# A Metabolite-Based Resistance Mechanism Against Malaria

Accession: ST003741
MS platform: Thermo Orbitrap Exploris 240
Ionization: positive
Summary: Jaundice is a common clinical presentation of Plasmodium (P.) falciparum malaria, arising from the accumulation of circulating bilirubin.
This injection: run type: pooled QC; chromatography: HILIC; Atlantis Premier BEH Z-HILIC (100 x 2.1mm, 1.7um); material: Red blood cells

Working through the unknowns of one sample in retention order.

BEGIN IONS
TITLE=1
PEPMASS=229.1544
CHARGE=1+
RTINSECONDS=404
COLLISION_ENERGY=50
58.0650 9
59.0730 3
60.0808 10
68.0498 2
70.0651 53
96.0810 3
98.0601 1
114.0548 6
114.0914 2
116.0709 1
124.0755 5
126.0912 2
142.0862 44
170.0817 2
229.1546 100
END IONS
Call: Tentatively Tmap, CC(C(=O)N1CCCC1C(=O)[O-])[N+](C)(C)C (C11H21N2O3, [M]+). Likely class: Carboxylic acids and derivatives. Confidence 0.70.
Peak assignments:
58.0650 C3H8N+
60.0808 C3H10N+
70.0651 C4H8N+
96.0810 C6H10N+
114.0548 C5H8NO2+
114.0914 C6H12NO+
124.0755 C7H10NO+
142.0862 C7H12NO2+ loss of C4H9NO
170.0817 C8H12NO3+ loss of C3H9N
229.1546 C11H21N2O3+ (precursor)
Candidates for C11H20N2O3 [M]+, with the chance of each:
Tmap, CC(C(=O)N1CCCC1C(=O)[O-])[N+](C)(C)C: 70%
none of these: 30%

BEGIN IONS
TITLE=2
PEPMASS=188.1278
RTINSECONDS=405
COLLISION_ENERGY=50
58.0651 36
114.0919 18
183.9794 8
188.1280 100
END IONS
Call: Likely formula C9H17NO3 ([M+H]+, ion C9H18NO3+). Confidence 0.88.
Peak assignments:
58.0651 C3H8N+
114.0919 C6H12NO+ loss of C3H6O2
188.1280 C9H18NO3+ (precursor)

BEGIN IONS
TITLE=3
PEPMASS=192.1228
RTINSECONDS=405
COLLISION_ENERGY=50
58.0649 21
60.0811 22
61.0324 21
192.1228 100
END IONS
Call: Likely formula C8H17NO4 ([M+H]+, ion C8H18NO4+). Confidence 0.72.
Peak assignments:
58.0649 C3H8N+
60.0811 C3H10N+
192.1228 C8H18NO4+ (precursor)
Candidates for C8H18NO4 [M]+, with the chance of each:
2-[(2S)-2-hydroxypropanoyl]peroxyethyl-trimethylazanium, CC(O)C(=O)OOCC[N+](C)(C)C: 7%
2-ethoxycarbonylperoxyethyl(trimethyl)azanium, CCOC(=O)OOCC[N+](C)(C)C: 4%
none of these: 89%
